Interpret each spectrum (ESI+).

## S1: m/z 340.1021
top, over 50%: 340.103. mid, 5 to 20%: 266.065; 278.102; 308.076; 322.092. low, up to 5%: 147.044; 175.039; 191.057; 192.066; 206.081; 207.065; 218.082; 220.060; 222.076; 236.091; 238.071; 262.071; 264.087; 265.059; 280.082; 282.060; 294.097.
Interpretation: Mass differences fit H2O to 322.092, CH4O to 308.076, CH2O2 to 294.097, C2H4O2 to 280.082. Formula: undetermined. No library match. Observed at 172 s.

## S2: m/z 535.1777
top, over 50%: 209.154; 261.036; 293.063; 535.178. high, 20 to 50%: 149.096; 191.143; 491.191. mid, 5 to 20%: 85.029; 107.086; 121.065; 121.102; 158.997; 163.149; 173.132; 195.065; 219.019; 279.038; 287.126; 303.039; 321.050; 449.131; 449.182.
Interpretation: Best ion formula, uncertain: C24H32NaO12+. A better scan would help confirm this. Confidence 0.70. Observed at 178 s.
Annotated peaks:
  85.029 = C4H5O2+
  107.086 = C8H11+
  121.065 = C8H9O+
  121.102 = C9H13+
  149.096 = C10H13O+
  163.149 = C12H19+
  173.132 = C13H17+
  191.143 = C13H19O+
  195.065 = C10H11O4+
  209.154 = C13H21O2+
  287.126 = C15H20NaO4+
  293.063 = C12H14NaO7+
  449.182 = C23H29O9+ loss of CH3NaO3
  491.191 = C23H32NaO10+ loss of CO2
  535.178 = precursor

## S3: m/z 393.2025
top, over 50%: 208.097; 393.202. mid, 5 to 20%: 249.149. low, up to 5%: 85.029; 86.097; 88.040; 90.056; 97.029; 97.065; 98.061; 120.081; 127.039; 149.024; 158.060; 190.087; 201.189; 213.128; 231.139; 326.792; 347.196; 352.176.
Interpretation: Candidate ion formulas, none certain: C20H29N2O6+ (score 0.73, explains 91%). Top candidate: [M+H]+ of C20H28N2O6. If C20H29N2O6+: main product ions: 249.149 C15H21O3+, 208.097 C11H14NO3+, 190.087 C11H12NO2+, 158.060 C10H8NO+, 97.029 C5H5O2+, 90.056 C3H8NO2+, 86.097 C5H12N+. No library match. Observed at 180 s.

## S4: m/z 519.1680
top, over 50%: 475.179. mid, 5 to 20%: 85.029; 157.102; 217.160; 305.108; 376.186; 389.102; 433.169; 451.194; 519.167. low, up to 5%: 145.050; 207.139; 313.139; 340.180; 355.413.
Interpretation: Ion C20H32NaO14+, likely [M+Na]+ of C20H32O14; structure open. Confidence 0.90. Observed at 183 s.
Annotated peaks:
  85.029 = C4H5O2+
  145.050 = C6H9O4+
  157.102 = C12H13+
  207.139 = C13H19O2+
  305.108 = C9H21O11+
  433.169 = C17H30NaO11+ loss of C3H2O3
  475.179 = C19H32NaO12+ loss of CO2
  519.167 = precursor

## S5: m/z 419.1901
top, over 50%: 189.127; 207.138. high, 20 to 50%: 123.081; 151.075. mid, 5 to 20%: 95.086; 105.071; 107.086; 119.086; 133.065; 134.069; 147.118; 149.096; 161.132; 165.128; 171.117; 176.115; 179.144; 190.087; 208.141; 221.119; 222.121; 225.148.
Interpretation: Ion C19H31O10+, likely [M+H]+ of C19H30O10; structure open. Confidence 0.77. Observed at 186 s.
Annotated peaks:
  95.086 = C7H11+
  105.071 = C8H9+
  107.086 = C8H11+
  119.086 = C9H11+
  123.081 = C8H11O+
  133.065 = C9H9O+
  147.118 = C11H15+
  149.096 = C10H13O+
  151.075 = C9H11O2+
  161.132 = C12H17+
  165.128 = C11H17O+
  171.117 = C13H15+
  179.144 = C12H19O+
  189.127 = C13H17O+
  207.138 = C13H19O2+
  221.119 = C13H17O3+
  225.148 = C13H21O3+

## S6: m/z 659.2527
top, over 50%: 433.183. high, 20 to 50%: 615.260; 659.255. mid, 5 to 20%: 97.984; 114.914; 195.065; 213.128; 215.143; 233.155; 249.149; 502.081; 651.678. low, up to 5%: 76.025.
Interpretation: Ion C28H44NaO16+, likely [M+Na]+ of C28H44O16; structure open. Another ion of the same compound would help confirm this. Confidence 0.86. Observed at 188 s.
Annotated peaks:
  195.065 = C10H11O4+
  213.128 = C15H17O+
  215.143 = C15H19O+
  233.155 = C15H21O2+
  249.149 = C15H21O3+
  433.183 = C21H30NaO8+
  659.255 = precursor

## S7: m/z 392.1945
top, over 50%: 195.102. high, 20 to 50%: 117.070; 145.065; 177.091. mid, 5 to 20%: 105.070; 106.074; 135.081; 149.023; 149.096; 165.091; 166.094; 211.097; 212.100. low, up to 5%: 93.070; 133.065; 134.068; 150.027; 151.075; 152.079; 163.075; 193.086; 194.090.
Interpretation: Low-mass fragments fit 149.096 C10H13O+, 135.081 C9H11O+, 117.070 C9H9+, 105.070 C8H9+. Formula: undetermined. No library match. Observed at 190 s.

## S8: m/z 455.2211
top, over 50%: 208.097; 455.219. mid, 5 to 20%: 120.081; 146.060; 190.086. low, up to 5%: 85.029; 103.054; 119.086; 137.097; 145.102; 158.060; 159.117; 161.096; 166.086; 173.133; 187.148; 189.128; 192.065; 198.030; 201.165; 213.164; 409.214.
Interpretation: Candidate ion formulas, none certain: C22H35N2O6S+ (score 0.70, explains 90%). Top candidate: [M+H]+ of C22H34N2O6S. If C22H35N2O6S+: fragments: 208.097 C11H14NO3+, 201.165 C15H21+, 190.086 C11H12NO2+, 166.086 C9H12NO2+, 158.060 C10H8NO+, 146.060 C9H8NO+, 137.097 C9H13O+, 120.081 C8H10N+. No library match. Observed at 202 s.

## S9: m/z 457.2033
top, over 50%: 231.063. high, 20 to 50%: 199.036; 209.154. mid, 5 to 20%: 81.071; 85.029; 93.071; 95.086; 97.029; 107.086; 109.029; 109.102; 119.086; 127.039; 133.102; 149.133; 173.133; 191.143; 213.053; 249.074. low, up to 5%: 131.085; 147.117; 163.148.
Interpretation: Low-mass fragments fit 173.133 C13H17+, 149.133 C11H17+, 133.102 C10H13+, 127.039 C6H7O3+, 119.086 C9H11+, 109.102 C8H13+, 107.086 C8H11+, 97.029 C5H5O2+, 95.086 C7H11+, 93.071 C7H9+, 85.029 C4H5O2+, 81.071 C6H9+. Formula: undetermined. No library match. Observed at 204 s.

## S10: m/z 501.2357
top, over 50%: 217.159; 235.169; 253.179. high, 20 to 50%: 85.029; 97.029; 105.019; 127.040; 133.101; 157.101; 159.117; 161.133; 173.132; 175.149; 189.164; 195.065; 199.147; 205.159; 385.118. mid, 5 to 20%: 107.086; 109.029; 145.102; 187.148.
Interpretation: Low-mass fragments fit 161.133 C12H17+, 159.117 C12H15+, 145.102 C11H13+, 133.101 C10H13+, 127.040 C6H7O3+, 109.029 C6H5O2+, 107.086 C8H11+, 105.019 C3H5O4+, 97.029 C5H5O2+, 85.029 C4H5O2+. Formula: undetermined. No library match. Observed at 205 s.

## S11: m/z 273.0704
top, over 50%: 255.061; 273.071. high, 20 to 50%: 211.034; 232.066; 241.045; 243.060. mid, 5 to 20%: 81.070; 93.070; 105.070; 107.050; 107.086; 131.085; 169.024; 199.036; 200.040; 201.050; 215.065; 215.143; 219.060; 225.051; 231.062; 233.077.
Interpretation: Mass differences fit H2O to 255.061, CH2O to 243.060, CH4O to 241.045. Low-mass fragments fit 107.086 C8H11+, 107.050 C7H7O+, 105.070 C8H9+, 93.070 C7H9+, 81.070 C6H9+. Formula: undetermined. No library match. Observed at 210 s.

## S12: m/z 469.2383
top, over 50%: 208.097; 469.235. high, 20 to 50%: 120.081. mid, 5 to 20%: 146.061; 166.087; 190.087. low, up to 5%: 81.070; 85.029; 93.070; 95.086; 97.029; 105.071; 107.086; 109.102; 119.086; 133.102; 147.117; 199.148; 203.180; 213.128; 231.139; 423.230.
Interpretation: Low-mass fragments fit 120.081 C8H10N+, 119.086 C9H11+, 109.102 C8H13+, 107.086 C8H11+, 95.086 C7H11+, 93.070 C7H9+. Candidate ion formulas, none certain: C19H37N2O11+ (score 0.24, explains 84%). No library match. Observed at 211 s.

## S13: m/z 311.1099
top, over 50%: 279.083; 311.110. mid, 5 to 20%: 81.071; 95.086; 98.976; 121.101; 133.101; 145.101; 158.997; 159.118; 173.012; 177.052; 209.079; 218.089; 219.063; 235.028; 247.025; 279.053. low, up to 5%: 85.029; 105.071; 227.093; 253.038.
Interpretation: Ion formula C13H20NaO7+; adduct and structure open. A better scan would help confirm this. Observed at 215 s.

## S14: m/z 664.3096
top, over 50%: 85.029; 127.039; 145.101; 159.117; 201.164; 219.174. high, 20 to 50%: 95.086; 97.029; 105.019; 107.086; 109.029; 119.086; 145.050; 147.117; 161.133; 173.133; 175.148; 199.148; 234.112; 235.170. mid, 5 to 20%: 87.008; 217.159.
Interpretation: Low-mass fragments fit 173.133 C13H17+, 161.133 C12H17+, 159.117 C12H15+, 147.117 C11H15+, 145.101 C11H13+, 145.050 C6H9O4+, 127.039 C6H7O3+, 119.086 C9H11+, 109.029 C6H5O2+, 107.086 C8H11+, 105.019 C3H5O4+, 97.029 C5H5O2+, 95.086 C7H11+, 87.008 C3H3O3+, 85.029 C4H5O2+. Formula: undetermined. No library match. Observed at 215 s.

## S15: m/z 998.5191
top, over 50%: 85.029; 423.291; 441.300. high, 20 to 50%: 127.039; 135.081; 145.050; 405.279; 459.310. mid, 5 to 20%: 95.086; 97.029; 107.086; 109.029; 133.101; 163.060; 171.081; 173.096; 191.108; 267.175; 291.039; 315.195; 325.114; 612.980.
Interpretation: Low-mass fragments fit 173.096 C12H13O+, 145.050 C6H9O4+, 135.081 C9H11O+, 133.101 C10H13+, 127.039 C6H7O3+, 109.029 C6H5O2+, 107.086 C8H11+, 97.029 C5H5O2+, 95.086 C7H11+, 85.029 C4H5O2+. Formula: undetermined. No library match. Observed at 216 s.

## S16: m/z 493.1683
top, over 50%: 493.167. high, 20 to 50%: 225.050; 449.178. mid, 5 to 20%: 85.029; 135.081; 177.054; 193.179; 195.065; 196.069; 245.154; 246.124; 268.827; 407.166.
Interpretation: Ion formula C22H30NaO11+; adduct and structure open. Another ion of the same compound would help confirm this. Confidence 0.96. Observed at 216 s.
Annotated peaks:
  85.029 = C4H5O2+
  135.081 = C9H11O+
  177.054 = C10H9O3+
  195.065 = C10H11O4+
  245.154 = C16H21O2+
  246.124 = C13H19NaO3+•
  449.178 = C21H30NaO9+ loss of CO2
  493.167 = precursor

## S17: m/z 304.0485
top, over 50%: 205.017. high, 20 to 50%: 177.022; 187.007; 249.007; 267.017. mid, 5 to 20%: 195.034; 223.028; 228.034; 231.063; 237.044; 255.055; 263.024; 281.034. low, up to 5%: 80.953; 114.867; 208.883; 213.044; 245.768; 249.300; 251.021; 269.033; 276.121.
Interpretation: Candidate ion formulas, none certain: C11H14NO7S+ (score 0.44, explains 48%); C14H11ClN3O3+ (score 0.20, explains 52%). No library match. Observed at 221 s.

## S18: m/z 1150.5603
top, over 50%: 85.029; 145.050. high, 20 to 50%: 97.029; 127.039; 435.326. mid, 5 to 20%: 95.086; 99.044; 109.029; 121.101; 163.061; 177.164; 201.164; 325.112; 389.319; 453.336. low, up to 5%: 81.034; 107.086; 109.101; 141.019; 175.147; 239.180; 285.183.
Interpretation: Ion C54H88NO25+, likely [M+NH4]+ of C54H84O25; structure open. Confidence 0.90. Observed at 222 s.
Annotated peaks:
  81.034 = C5H5O+
  85.029 = C4H5O2+
  95.086 = C7H11+
  97.029 = C5H5O2+
  99.044 = C5H7O2+
  109.029 = C6H5O2+
  121.101 = C9H13+
  127.039 = C6H7O3+
  145.050 = C6H9O4+
  163.061 = C6H11O5+
  177.164 = C13H21+
  201.164 = C15H21+
  239.180 = C18H23+
  435.326 = C30H43O2+
  453.336 = C30H45O3+

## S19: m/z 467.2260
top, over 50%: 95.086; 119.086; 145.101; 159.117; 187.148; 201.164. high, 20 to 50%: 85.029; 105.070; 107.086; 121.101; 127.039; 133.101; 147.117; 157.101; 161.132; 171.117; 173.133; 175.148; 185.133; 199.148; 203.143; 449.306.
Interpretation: Ion formula C24H35O9+; adduct and structure open. A better scan would help confirm this. Confidence 0.92. Observed at 230 s.
Annotated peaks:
  85.029 = C4H5O2+
  95.086 = C7H11+
  105.070 = C8H9+
  107.086 = C8H11+
  119.086 = C9H11+
  121.101 = C9H13+
  127.039 = C6H7O3+
  133.101 = C10H13+
  145.101 = C11H13+
  147.117 = C11H15+
  157.101 = C12H13+
  159.117 = C12H15+
  161.132 = C12H17+
  171.117 = C13H15+
  173.133 = C13H17+
  175.148 = C13H19+
  185.133 = C14H17+
  187.148 = C14H19+
  199.148 = C15H19+
  201.164 = C15H21+
  203.143 = C14H19O+

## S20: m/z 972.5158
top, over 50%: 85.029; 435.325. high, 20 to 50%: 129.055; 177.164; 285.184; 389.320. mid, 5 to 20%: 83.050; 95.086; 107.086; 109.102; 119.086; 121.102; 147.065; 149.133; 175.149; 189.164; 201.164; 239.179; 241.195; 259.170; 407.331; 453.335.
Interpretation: Ion C48H78NO19+, likely [M+NH4]+ of C48H74O19; structure open. Confidence 0.98. Observed at 247 s.
Structure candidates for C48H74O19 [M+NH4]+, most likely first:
  32% CC1OC(OC2C(OC3C(OC4CCC5(C)C(CCC6(C)C5CC=C5C7CC8(C)CC(OC8=O)C7(C)CCC56C)C4(C)CO)OC(C(=O)O)C(O)C3O)OC(CO)C(O)C2O)C(O)C(O)C1O
  6% Dumortierinoside A, CC1OC(OC2C(OC3C(OC4CCC5(C)C(CCC6(C)C5CC=C5C7CC(C)(C)CC(O)C78CC(OC8=O)C56C)C4(C)C)OC(C(=O)O)C(O)C3O)OC(CO)C(O)C2O)C(O)C(O)C1O
  6% CC1OC(OC2C(OC3C(OC4CCC5(C)C(CCC6(C)C5CC=C5C7CC(C)(C(=O)O)CC(=O)C7(C)CCC56C)C4(C)C)OC(C(=O)O)C(O)C3O)OC(CO)C(O)C2O)C(O)C(O)C1O
  56% something else
Annotated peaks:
  83.050 = C5H7O+
  85.029 = C4H5O2+
  95.086 = C7H11+
  107.086 = C8H11+
  109.102 = C8H13+
  119.086 = C9H11+
  121.102 = C9H13+
  129.055 = C6H9O3+
  147.065 = C6H11O4+
  149.133 = C11H17+
  175.149 = C13H19+
  177.164 = C13H21+
  189.164 = C14H21+
  201.164 = C15H21+
  239.179 = C18H23+
  241.195 = C18H25+
  259.170 = C17H23O2+
  389.320 = C29H41+
  407.331 = C29H43O+

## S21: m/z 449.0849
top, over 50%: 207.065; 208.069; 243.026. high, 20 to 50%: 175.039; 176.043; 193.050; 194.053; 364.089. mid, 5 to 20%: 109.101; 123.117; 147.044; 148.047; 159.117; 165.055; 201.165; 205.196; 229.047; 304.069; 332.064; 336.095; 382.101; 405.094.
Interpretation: Low-mass fragments fit 159.117 C12H15+, 123.117 C9H15+, 109.101 C8H13+. Formula: undetermined. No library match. Observed at 257 s.

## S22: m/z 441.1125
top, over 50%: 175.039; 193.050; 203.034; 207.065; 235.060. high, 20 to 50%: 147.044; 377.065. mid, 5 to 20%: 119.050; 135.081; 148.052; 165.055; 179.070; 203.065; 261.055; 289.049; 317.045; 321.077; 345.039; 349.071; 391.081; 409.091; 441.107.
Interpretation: Reads as metal adduct ion. Confidence 0.52. Observed at 273 s.

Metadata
Organism: Stachytarpheta cayennensis
MS platform: Q Exactive
Sample: material: plant; latitude and longitude as deposited: 21.63 N, 158.05 W; method: C18 reverse phase, positive mode, Q Exactive; extract: methanol-water (4:1)
Title: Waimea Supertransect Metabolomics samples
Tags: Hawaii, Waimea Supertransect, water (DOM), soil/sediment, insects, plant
